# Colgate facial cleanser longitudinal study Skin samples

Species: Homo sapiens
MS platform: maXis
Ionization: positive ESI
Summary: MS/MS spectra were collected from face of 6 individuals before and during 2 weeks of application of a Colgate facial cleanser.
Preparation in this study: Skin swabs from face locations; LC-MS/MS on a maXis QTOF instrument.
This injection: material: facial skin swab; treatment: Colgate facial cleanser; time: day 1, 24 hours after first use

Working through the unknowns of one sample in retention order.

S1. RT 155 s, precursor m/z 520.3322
> pico 87.0473 intens. 4
> pico 89.0585 intens. 15 = C4H9O2+
> pico 133.0856 intens. 30 = C6H13O3+
> pico 141.0561 intens. 6
> pico 159.0953 intens. 7
> pico 163.0611 intens. 5
> pico 166.0905 intens. 5
> pico 177.1137 intens. 12 = C11H15NO+•
> pico 213.1109 intens. 9 = C11H17O4+
> pico 219.1019 intens. 10 = C13H15O3+
> pico 221.1340 intens. 5
> pico 263.0846 intens. 5
> pico 273.1540 intens. 5
> pico 279.1497 intens. 7
> pico 316.2172 intens. 6
> pico 319.1795 intens. 6
> pico 397.2430 intens. 5
> pico 459.2698 intens. 9
> pico 503.3059 intens. 69 = C22H47O12+ loss of NH3
> pico 504.2967 intens. 12
> pico 517.2891 intens. 5
> pico 520.3321 intens. 100 = C22H50NO12+ precursor
Call: [M+NH4]+ of C22H46O12, probably undecaethylene glycol, OCCOCCOCCOCCOCCOCCOCCOCCOCCOCCOCCO. (p = 0.83).
Chance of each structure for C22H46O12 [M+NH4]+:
  undecaethylene glycol, OCCOCCOCCOCCOCCOCCOCCOCCOCCOCCOCCO, p=0.83
  other, p=0.17

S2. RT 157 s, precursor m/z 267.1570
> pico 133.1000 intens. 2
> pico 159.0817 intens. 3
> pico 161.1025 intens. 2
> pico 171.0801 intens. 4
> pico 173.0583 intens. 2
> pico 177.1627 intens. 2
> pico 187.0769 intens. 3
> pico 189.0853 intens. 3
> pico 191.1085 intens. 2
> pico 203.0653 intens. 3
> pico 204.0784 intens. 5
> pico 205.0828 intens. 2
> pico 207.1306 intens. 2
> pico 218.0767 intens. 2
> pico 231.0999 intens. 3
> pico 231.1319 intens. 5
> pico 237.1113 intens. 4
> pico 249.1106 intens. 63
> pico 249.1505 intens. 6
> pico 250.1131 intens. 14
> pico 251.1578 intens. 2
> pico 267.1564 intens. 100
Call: Best ion formula, uncertain: C15H23O4+. This scan alone may not settle the call.

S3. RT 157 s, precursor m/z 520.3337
> pico 89.0595 intens. 4 = C4H9O2+
> pico 133.0843 intens. 21
> pico 163.0765 intens. 3
> pico 177.1124 intens. 9 = C8H17O4+
> pico 178.1117 intens. 4
> pico 189.0883 intens. 3
> pico 219.1010 intens. 10 = C13H15O3+
> pico 221.1349 intens. 7
> pico 239.1498 intens. 3
> pico 271.1156 intens. 8 = C13H19O6+
> pico 279.1191 intens. 4
> pico 279.1761 intens. 3
> pico 283.1754 intens. 3 = C12H27O7+
> pico 309.1057 intens. 3
> pico 441.1529 intens. 3
> pico 459.2790 intens. 8 = C20H43O11+ loss of C2H7NO
> pico 460.2898 intens. 3
> pico 503.3056 intens. 56 = C22H47O12+ loss of NH3
> pico 504.3074 intens. 15
> pico 505.2965 intens. 3
> pico 518.2827 intens. 3
> pico 520.3301 intens. 100 = C22H50NO12+ precursor
Call: [M+NH4]+ of C22H46O12, probably undecaethylene glycol, OCCOCCOCCOCCOCCOCCOCCOCCOCCOCCOCCO. This scan alone may not settle the call. (p = 0.77).
Chance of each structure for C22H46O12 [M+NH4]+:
  undecaethylene glycol, OCCOCCOCCOCCOCCOCCOCCOCCOCCOCCOCCO, p=0.77
  other, p=0.23

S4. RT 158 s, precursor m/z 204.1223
> pico 86.1008 intens. 5
> pico 102.0255 intens. 5
> pico 129.0939 intens. 4
> pico 132.1042 intens. 23
> pico 158.1164 intens. 100 = C8H16NO2+ loss of CH2O2
> pico 159.1199 intens. 14
> pico 186.1104 intens. 34
> pico 192.0578 intens. 6
> pico 204.1220 intens. 62 = C9H18NO4+ precursor
Call: The ion is C9H18NO4+. Class: Carboxylic acids and derivatives. This scan alone may not settle the call. (p = 0.98)

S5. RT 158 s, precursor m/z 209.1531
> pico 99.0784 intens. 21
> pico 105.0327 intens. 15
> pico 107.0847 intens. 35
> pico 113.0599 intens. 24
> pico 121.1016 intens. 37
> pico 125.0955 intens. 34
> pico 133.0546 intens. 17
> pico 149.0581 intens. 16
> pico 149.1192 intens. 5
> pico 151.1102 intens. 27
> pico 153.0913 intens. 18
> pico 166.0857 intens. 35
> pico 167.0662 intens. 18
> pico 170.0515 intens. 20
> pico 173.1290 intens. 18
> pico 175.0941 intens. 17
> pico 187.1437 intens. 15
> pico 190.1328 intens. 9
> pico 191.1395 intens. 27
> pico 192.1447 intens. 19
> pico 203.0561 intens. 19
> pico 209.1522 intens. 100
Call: C13H21O2+; most likely C13H20O2 as [M+H]+. No structure assigned.

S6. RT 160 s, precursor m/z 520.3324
> pico 89.0582 intens. 6
> pico 91.0789 intens. 3
> pico 133.0858 intens. 16 = C6H13O3+
> pico 175.0960 intens. 5 = C8H15O4+
> pico 177.1118 intens. 8 = C8H17O4+
> pico 178.1226 intens. 3
> pico 190.1062 intens. 3
> pico 219.1004 intens. 12 = C13H15O3+
> pico 221.1434 intens. 3
> pico 249.1100 intens. 3 = C14H17O4+
> pico 253.0779 intens. 3
> pico 265.1594 intens. 4
> pico 267.1539 intens. 3
> pico 283.1764 intens. 3
> pico 357.1474 intens. 3
> pico 459.2772 intens. 17 = C20H43O11+ loss of C2H7NO
> pico 485.2964 intens. 4 = C22H45O11+ loss of H2O + NH3
> pico 500.2741 intens. 3
> pico 500.3115 intens. 3
> pico 503.3058 intens. 76 = C22H47O12+ loss of NH3
> pico 504.3138 intens. 9
> pico 520.3309 intens. 100 = C22H50NO12+ precursor
Call: [M+NH4]+ of C22H46O12, probably undecaethylene glycol, OCCOCCOCCOCCOCCOCCOCCOCCOCCOCCOCCO. This scan alone may not settle the call. (p = 0.86).
Chance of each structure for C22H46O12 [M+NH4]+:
  undecaethylene glycol, OCCOCCOCCOCCOCCOCCOCCOCCOCCOCCOCCO, p=0.86
  other, p=0.14

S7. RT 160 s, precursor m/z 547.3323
> pico 89.0592 intens. 13 = C4H9O2+
> pico 133.0862 intens. 32 = C6H13O3+
> pico 149.0968 intens. 3
> pico 167.0709 intens. 5
> pico 177.1108 intens. 29 = C8H17O4+
> pico 182.0539 intens. 4
> pico 211.0764 intens. 4
> pico 221.1365 intens. 6 = C10H21O5+
> pico 265.1594 intens. 3
> pico 283.1751 intens. 5 = C12H27O7+
> pico 309.1888 intens. 5 = C14H29O7+
> pico 327.1986 intens. 7 = C14H31O8+
> pico 341.2006 intens. 4
> pico 367.1201 intens. 4
> pico 371.2269 intens. 6 = C16H35O9+ loss of C8H16O4
> pico 373.1646 intens. 3
> pico 410.1310 intens. 4
> pico 459.2680 intens. 4
> pico 503.3153 intens. 6
> pico 529.3193 intens. 3 = C24H49O12+ loss of H2O
> pico 531.2946 intens. 3
> pico 547.3301 intens. 100 = C24H51O13+ precursor
Call: [M+H]+ of C24H50O13; best candidate, uncertain: dodecaethylene glycol, OCCOCCOCCOCCOCCOCCOCCOCCOCCOCCOCCOCCO. Class: Organooxygen compounds. (p = 0.52).
Chance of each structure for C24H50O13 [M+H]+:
  dodecaethylene glycol, OCCOCCOCCOCCOCCOCCOCCOCCOCCOCCOCCOCCO, p=0.52
  OCCOCCOCCOCCOCCOCCCCOCCOCCOCCOCCOCCOO, p=0.12
  COC(COCCOCCOCCOCCOCCOCCOCCOCCOCCOCCO)OC, p=0.05
  other, p=0.31

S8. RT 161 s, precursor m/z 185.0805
> pico 97.9669 intens. 12
> pico 110.0366 intens. 9 = C6H6O2+•
> pico 124.1219 intens. 8
> pico 125.0602 intens. 7 = C7H9O2+ loss of C2H4O2
> pico 154.0607 intens. 13
> pico 166.1169 intens. 10
> pico 167.1299 intens. 10
> pico 170.0563 intens. 87 = C8H10O4+•
> pico 185.0805 intens. 100 = C9H13O4+ precursor
Call: C9H13O4+; most likely C9H12O4 as [M+H]+. No structure assigned. (p = 0.74).
Chance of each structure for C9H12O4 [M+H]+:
  ubiquinol-0, COc1c(O)cc(C)c(O)c1OC, p=0.20
  5-hydroxy-3,4-dimethoxycyclohexa-2,4-diene-1-carbaldehyde, COC1=CC(C=O)CC(O)=C1OC, p=0.06
  1,3-dimethoxy-5-methylperoxybenzene, COOc1cc(OC)cc(OC)c1, p=0.06
  3,4,5-Trimethoxyphenol, COc1cc(O)cc(OC)c1OC, p=0.04
  other, p=0.64

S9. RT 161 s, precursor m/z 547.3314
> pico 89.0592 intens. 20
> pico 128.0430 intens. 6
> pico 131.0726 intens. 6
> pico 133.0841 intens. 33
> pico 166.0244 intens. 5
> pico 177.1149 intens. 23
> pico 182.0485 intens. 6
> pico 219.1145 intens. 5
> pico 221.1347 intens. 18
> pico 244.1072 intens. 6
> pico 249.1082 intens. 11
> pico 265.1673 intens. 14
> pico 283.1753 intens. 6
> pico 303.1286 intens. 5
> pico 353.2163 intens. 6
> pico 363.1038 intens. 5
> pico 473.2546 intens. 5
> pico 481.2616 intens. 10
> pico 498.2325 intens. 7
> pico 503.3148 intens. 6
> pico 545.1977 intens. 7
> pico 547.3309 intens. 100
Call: The ion is C24H51O13+. This scan alone may not settle the call.

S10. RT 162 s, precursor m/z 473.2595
> pico 89.0613 intens. 7
> pico 103.0392 intens. 55 = C4H7O3+
> pico 133.0858 intens. 34 = C6H13O3+
> pico 135.0980 intens. 5
> pico 147.0654 intens. 14 = C6H11O4+
> pico 163.0704 intens. 6
> pico 175.0946 intens. 12
> pico 177.1107 intens. 25 = C8H17O4+
> pico 181.0502 intens. 9
> pico 191.0936 intens. 12
> pico 207.1197 intens. 6
> pico 221.1364 intens. 18 = C10H21O5+
> pico 235.1170 intens. 12 = C10H19O6+
> pico 239.1540 intens. 8
> pico 265.1663 intens. 8
> pico 279.1425 intens. 7 = C12H23O7+ loss of C8H18O5
> pico 415.2647 intens. 7
> pico 427.2574 intens. 5
> pico 429.2230 intens. 7
> pico 455.2758 intens. 5
> pico 459.2772 intens. 76
> pico 473.2578 intens. 100 = C20H41O12+ precursor
Call: Best ion formula, uncertain: C20H41O12+. (p = 0.55)

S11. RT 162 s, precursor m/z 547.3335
> pico 89.0588 intens. 18 = C4H9O2+
> pico 117.0926 intens. 5
> pico 131.0742 intens. 4
> pico 133.0855 intens. 57 = C6H13O3+
> pico 134.0834 intens. 5
> pico 175.0963 intens. 8 = C8H15O4+
> pico 177.1106 intens. 32 = C8H17O4+
> pico 201.0853 intens. 4
> pico 221.1392 intens. 18
> pico 239.1410 intens. 5 = C17H19O+
> pico 249.0888 intens. 5 = C17H13O2+
> pico 267.1531 intens. 5
> pico 275.1387 intens. 4
> pico 279.1341 intens. 5
> pico 353.2133 intens. 15
> pico 397.1216 intens. 4
> pico 415.2438 intens. 4
> pico 498.2440 intens. 4
> pico 511.2103 intens. 5
> pico 531.2570 intens. 5
> pico 545.1964 intens. 4
> pico 547.3326 intens. 100 = C24H51O13+ precursor
Call: [M+H]+ of C24H50O13; best candidate, uncertain: dodecaethylene glycol, OCCOCCOCCOCCOCCOCCOCCOCCOCCOCCOCCOCCO. Class: Organooxygen compounds. (p = 0.70).
Chance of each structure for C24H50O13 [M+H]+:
  dodecaethylene glycol, OCCOCCOCCOCCOCCOCCOCCOCCOCCOCCOCCOCCO, p=0.70
  OCCOCCOCCOCCOCCOCCCCOCCOCCOCCOCCOCCOO, p=0.04
  other, p=0.26

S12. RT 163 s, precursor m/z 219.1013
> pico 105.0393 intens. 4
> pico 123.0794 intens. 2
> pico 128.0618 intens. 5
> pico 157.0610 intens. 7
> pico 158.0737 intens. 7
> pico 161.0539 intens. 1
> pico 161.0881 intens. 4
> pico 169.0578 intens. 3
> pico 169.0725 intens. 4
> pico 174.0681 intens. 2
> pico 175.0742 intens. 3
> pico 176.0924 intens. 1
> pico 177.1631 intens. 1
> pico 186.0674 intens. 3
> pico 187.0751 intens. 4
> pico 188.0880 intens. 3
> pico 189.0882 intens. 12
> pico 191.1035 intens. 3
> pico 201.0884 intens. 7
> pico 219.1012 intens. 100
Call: Best ion formula, uncertain: C13H15O3+.

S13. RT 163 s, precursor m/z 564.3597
> pico 89.0580 intens. 9
> pico 127.0781 intens. 3
> pico 133.0846 intens. 12 = C6H13O3+
> pico 139.0774 intens. 2
> pico 155.0669 intens. 2
> pico 177.1147 intens. 8 = C11H15NO+•
> pico 221.1416 intens. 3
> pico 233.0802 intens. 3 = C13H13O4+
> pico 240.0972 intens. 2
> pico 249.1105 intens. 3 = C14H17O4+
> pico 271.1287 intens. 3
> pico 283.1765 intens. 3
> pico 302.2022 intens. 3
> pico 327.1996 intens. 3 = C14H31O8+
> pico 503.3040 intens. 10 = C22H47O12+ loss of C2H7NO
> pico 504.3153 intens. 3
> pico 531.2401 intens. 4
> pico 547.3320 intens. 38 = C24H51O13+ loss of NH3
> pico 548.3375 intens. 5
> pico 549.3292 intens. 3
> pico 561.3088 intens. 3
> pico 564.3588 intens. 100 = C24H54NO13+ precursor
Call: Best ion formula, uncertain: C24H54NO13+. (p = 0.58)

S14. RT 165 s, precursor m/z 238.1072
> pico 95.0832 intens. 5
> pico 105.0344 intens. 4
> pico 120.0809 intens. 30 = C8H10N+ loss of C4H6O4
> pico 121.0824 intens. 5
> pico 133.0805 intens. 4
> pico 137.1323 intens. 4
> pico 163.0797 intens. 5
> pico 163.1161 intens. 3
> pico 166.0848 intens. 15 = C9H12NO2+ loss of C3H4O2
> pico 174.0670 intens. 5
> pico 177.1327 intens. 4
> pico 179.1065 intens. 3
> pico 189.0907 intens. 4
> pico 190.0921 intens. 3
> pico 192.1021 intens. 100 = C11H14NO2+ loss of CH2O2
> pico 193.1066 intens. 17
> pico 196.1671 intens. 6
> pico 219.1009 intens. 25
> pico 220.0970 intens. 12 = C12H14NO3+ loss of H2O
> pico 221.1175 intens. 3
> pico 222.1078 intens. 4
> pico 238.1068 intens. 57 = C12H16NO4+ precursor
Call: [M+H]+ of C12H15NO4; best candidate, uncertain: N-lactoyl-phenylalanine, CC(O)C(=O)NC(Cc1ccccc1)C(=O)O. This scan alone may not settle the call. (p = 0.58).
Chance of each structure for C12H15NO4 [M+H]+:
  N-lactoyl-phenylalanine, CC(O)C(=O)NC(Cc1ccccc1)C(=O)O, p=0.58
  other, p=0.42

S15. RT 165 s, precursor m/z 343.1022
> pico 95.0906 intens. 4
> pico 97.0653 intens. 5 = C6H9O+
> pico 123.0768 intens. 4
> pico 145.0961 intens. 3
> pico 163.0800 intens. 5
> pico 165.0904 intens. 4
> pico 171.1164 intens. 3
> pico 181.0486 intens. 100 = C9H9O4+ loss of C6H10O5
> pico 182.0547 intens. 11
> pico 185.1629 intens. 3
> pico 199.0607 intens. 8
> pico 213.1573 intens. 4
> pico 241.0839 intens. 4
> pico 260.1025 intens. 4
> pico 265.0624 intens. 5
> pico 273.1401 intens. 4
> pico 280.1477 intens. 3
> pico 299.1221 intens. 3
> pico 311.1124 intens. 3
> pico 325.0909 intens. 17 = C15H17O8+ loss of H2O
> pico 341.1876 intens. 5
> pico 343.1021 intens. 11 = C15H19O9+ precursor
Call: C15H19O9+; most likely C15H18O9 as [M+H]+. No structure assigned. This scan alone may not settle the call. (p = 0.74)
